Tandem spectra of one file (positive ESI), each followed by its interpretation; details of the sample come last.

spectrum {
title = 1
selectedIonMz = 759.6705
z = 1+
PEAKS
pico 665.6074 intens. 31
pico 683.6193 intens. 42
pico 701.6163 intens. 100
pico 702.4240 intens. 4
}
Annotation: Ranked ion formulas (unconfirmed): C44H92N2O5P+ (88% of fragment height). Retention 33.1 min.

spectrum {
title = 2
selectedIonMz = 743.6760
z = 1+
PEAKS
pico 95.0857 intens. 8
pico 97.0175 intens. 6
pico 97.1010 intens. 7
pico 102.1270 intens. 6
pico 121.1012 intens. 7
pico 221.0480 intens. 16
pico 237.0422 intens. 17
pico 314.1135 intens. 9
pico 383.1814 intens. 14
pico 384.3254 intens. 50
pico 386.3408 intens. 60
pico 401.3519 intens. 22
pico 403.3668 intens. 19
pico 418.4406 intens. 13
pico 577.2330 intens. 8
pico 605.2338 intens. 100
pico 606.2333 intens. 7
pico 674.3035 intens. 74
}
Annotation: Best ion formula, uncertain: C49H88N2NaO+. A better scan would help confirm this. Retention 33.1 min.

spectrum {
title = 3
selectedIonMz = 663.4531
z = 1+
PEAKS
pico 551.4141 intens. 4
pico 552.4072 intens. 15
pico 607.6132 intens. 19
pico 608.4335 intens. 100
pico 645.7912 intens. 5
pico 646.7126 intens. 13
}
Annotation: [M+H]+ of C42H63O4P, probably Tris(2,4-di-tert-butylphenyl)phosphate, CC(C)(C)c1ccc(OP(=O)(Oc2ccc(C(C)(C)C)cc2C(C)(C)C)Oc2ccc(C(C)(C)C)cc2C(C)(C)C)c(C(C)(C)C)c1. Class: Organic phosphoric acids and derivatives. A better scan would help confirm this. Retention 33.0 min.
Assigned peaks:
  608.4335 C39H61O3P+•
Chance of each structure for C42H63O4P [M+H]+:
  0.77 Tris(2,4-di-tert-butylphenyl)phosphate, CC(C)(C)c1ccc(OP(=O)(Oc2ccc(C(C)(C)C)cc2C(C)(C)C)Oc2ccc(C(C)(C)C)cc2C(C)(C)C)c(C(C)(C)C)c1
  0.23 something else

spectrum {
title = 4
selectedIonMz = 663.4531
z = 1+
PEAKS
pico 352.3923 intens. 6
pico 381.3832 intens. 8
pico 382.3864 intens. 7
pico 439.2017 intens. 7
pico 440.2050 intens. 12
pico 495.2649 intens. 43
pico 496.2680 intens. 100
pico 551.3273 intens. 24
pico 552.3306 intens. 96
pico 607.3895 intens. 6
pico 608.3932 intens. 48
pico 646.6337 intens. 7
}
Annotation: Ion formula C42H64O4P+; adduct and structure open. Some main peaks are unassigned, so the spectrum may be mixed. Retention 33.0 min.

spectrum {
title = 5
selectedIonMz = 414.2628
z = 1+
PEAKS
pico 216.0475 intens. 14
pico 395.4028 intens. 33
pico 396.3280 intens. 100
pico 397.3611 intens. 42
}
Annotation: Ion formula C25H36NO4+; adduct and structure open. A better scan would help confirm this. Some main peaks are unassigned, so the spectrum may be mixed. Retention 33.0 min.

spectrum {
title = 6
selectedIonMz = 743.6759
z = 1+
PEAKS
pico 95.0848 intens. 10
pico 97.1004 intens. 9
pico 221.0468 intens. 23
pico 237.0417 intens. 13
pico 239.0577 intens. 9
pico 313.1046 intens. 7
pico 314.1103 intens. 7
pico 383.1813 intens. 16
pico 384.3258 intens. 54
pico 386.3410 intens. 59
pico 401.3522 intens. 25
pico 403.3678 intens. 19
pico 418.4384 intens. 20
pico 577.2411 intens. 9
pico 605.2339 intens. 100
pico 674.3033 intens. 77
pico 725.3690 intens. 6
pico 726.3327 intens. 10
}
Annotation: Fragments with one fitting formula: 97.1004 C7H13+, 95.0848 C7H11+. Retention 33.0 min.

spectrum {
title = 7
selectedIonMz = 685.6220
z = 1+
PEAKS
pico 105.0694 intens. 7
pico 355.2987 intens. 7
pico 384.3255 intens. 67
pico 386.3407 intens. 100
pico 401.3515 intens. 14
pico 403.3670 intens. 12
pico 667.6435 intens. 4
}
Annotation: Best ion formula, uncertain: C44H81N2O3+. Retention 33.0 min.
Assigned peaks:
  105.0694 C8H9+
  355.2987 C25H39O+
  384.3255 C26H42NO+
  386.3407 C26H44NO+
  401.3515 C26H45N2O+
  403.3670 C26H47N2O+
Chance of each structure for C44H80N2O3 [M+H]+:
  0.15 CCCCCCCCCCCCCCCCCC(=O)NCc1cccc(CNC(=O)CCCCCCCCCCC(O)CCCCCC)c1
  0.04 CCCCCCCCCCCCCCCCCC(=O)NCc1ccc(CNC(=O)CCCCCCCCCCC(O)CCCCCC)cc1 (in silico)
  0.81 something else

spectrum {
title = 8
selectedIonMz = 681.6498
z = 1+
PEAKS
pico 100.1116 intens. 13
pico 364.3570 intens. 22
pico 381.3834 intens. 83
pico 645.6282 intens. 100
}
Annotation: Tentatively CCCCCCC(O)CCCCCCCCCCC(=O)NCCCCCCNC(=O)CCCCCCCCCCC(O)CCCCCC or a related isomer (C42H84N2O4, [M+H]+). Class: Fatty Acyls. Retention 33.0 min.
Assigned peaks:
  100.1116 C6H14N+
  364.3570 C24H46NO+
  381.3834 C24H49N2O+
  645.6282 C42H81N2O2+ (2 H2O lost)
Chance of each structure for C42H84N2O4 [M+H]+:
  0.58 CCCCCCC(O)CCCCCCCCCCC(=O)NCCCCCCNC(=O)CCCCCCCCCCC(O)CCCCCC
  0.42 something else

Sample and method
Source given for the study: soil microbial community
MS platform: LTQ Orbitrap Velos Pro
Method: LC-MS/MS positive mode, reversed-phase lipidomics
Time: 20 min after wet-up
Treatment: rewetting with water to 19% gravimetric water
Material: arid grassland soil
Study: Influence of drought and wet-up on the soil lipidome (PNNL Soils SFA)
Keywords: soil lipidomics, drought, wet-up
